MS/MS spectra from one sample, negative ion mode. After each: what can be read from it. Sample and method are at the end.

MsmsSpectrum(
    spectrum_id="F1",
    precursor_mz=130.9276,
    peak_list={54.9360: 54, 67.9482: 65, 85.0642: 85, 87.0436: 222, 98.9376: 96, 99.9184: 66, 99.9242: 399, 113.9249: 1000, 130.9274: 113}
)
Likely inorganic or metal-containing ion. (p = 0.80). RT 243 s. CE 21.5.

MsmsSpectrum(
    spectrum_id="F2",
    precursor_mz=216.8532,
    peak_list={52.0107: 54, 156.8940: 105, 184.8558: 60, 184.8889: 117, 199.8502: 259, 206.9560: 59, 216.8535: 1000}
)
Likely inorganic or metal-containing ion. (p = 0.80). RT 243 s. CE 21.5.

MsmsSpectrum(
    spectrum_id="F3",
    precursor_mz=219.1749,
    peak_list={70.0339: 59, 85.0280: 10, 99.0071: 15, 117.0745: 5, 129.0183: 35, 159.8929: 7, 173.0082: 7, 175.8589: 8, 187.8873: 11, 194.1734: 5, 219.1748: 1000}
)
Ion formula probably C15H23O-. This scan alone may not settle the call. RT 243 s. CE 21.5.

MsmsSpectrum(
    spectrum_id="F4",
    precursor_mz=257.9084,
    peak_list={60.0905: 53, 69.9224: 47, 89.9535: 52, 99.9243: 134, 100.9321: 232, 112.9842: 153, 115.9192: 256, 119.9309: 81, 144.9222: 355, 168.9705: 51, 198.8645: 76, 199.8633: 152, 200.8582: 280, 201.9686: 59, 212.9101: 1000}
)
Likely inorganic or metal-containing ion. (p = 0.80). RT 243 s. CE 21.5.

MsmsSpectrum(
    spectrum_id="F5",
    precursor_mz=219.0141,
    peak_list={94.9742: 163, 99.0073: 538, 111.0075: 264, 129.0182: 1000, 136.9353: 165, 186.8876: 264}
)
Ion formula probably C7H7O8-. This scan alone may not settle the call. The spectrum may be mixed. RT 244 s. CE 21.5.

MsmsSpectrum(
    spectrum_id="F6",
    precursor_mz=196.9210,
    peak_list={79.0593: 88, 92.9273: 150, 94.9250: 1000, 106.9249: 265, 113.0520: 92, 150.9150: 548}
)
Likely inorganic or metal-containing ion. This scan alone may not settle the call. (p = 0.78). RT 244 s. CE 21.5.

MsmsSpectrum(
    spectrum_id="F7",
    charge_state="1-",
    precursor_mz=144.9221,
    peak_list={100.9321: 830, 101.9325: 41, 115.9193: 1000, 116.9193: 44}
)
Likely inorganic or metal-containing ion. (p = 0.80). RT 244 s. CE 21.5.

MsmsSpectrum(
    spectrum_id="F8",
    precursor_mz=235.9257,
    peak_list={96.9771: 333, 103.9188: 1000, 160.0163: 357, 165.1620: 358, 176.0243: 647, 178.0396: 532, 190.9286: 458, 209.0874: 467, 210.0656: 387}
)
Likely inorganic or metal-containing ion. This scan alone may not settle the call. (p = 0.78). RT 244 s. CE 21.5.

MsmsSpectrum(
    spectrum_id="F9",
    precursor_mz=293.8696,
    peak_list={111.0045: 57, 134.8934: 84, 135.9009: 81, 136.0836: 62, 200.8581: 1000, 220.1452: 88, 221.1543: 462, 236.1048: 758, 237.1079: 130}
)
Likely inorganic or metal-containing ion. (p = 0.80) The spectrum may be mixed. RT 245 s. CE 21.5.

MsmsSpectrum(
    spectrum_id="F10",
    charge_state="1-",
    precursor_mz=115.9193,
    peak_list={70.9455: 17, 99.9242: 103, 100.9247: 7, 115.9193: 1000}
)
Likely inorganic or metal-containing ion. This scan alone may not settle the call. (p = 0.78). RT 246 s. CE 21.5.

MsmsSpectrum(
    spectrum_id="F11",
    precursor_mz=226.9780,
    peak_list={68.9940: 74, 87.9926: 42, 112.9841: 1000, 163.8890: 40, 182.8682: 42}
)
Likely inorganic or metal-containing ion. (p = 0.65). RT 246 s. CE 21.5.

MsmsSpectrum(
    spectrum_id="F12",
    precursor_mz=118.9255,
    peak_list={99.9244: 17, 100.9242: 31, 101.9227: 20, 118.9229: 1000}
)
Likely inorganic or metal-containing ion. (p = 0.80). RT 246 s. CE 21.5.

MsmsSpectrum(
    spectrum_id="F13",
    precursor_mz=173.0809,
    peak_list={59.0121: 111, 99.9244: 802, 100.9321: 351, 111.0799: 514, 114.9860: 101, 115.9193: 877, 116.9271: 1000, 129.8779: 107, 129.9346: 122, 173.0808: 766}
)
Likely inorganic or metal-containing ion. (p = 0.80). RT 246 s. CE 21.5.

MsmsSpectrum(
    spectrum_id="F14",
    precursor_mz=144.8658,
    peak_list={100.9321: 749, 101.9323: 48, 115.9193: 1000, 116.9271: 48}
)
Likely inorganic or metal-containing ion. (p = 0.80) The spectrum may be mixed. RT 246 s. CE 21.5.

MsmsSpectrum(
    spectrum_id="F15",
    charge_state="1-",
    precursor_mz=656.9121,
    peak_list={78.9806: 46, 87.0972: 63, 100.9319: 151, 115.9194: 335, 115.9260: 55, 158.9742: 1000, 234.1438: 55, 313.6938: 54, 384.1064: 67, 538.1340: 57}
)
Likely inorganic or metal-containing ion. (p = 0.80). RT 246 s. CE 21.5.

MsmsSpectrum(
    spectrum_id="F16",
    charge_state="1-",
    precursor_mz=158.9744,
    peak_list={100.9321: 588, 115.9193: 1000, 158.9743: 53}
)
Likely inorganic or metal-containing ion. (p = 0.80). RT 247 s. CE 21.5.

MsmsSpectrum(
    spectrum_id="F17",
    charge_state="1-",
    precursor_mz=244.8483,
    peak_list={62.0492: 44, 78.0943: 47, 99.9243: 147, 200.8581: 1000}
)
Likely inorganic or metal-containing ion. (p = 0.65). RT 247 s. CE 21.5.

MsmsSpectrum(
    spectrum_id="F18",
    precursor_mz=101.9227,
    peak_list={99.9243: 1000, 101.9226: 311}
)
Likely inorganic or metal-containing ion. (p = 0.65) The spectrum may be mixed. RT 247 s. CE 21.5.

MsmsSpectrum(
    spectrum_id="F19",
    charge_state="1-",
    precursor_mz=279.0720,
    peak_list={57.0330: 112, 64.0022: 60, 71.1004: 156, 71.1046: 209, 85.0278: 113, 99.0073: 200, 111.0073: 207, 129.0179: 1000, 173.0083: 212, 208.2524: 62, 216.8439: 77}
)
Ion formula C10H15O9-; adduct and structure open. RT 248 s. CE 21.5.

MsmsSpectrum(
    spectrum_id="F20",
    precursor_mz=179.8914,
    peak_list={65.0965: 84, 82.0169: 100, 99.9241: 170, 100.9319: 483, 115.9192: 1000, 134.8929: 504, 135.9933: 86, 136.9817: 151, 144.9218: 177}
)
Likely inorganic or metal-containing ion. (p = 0.80). RT 248 s. CE 21.5.

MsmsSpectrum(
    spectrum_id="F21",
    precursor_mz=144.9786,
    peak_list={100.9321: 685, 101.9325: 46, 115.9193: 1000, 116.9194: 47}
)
Likely inorganic or metal-containing ion. (p = 0.80) The spectrum may be mixed. RT 248 s. CE 21.5.

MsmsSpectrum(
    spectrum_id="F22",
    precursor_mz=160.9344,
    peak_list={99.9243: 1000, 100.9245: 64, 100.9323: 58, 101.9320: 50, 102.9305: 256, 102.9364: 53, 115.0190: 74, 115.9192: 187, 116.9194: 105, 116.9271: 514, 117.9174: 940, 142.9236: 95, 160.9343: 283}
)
Likely inorganic or metal-containing ion. (p = 0.80) The spectrum may be mixed. RT 248 s. CE 21.5.

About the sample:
Species: Solanum lycopersicum
Instrument: Thermo Q Exactive Plus Orbitrap
Study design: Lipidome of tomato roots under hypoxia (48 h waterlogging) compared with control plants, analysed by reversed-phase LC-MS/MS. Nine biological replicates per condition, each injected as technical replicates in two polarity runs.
Material: roots
Strain: Moneymaker
Method: C30 reversed phase, negative mode
Treatment: hypoxia (48 h waterlogging)
Extract: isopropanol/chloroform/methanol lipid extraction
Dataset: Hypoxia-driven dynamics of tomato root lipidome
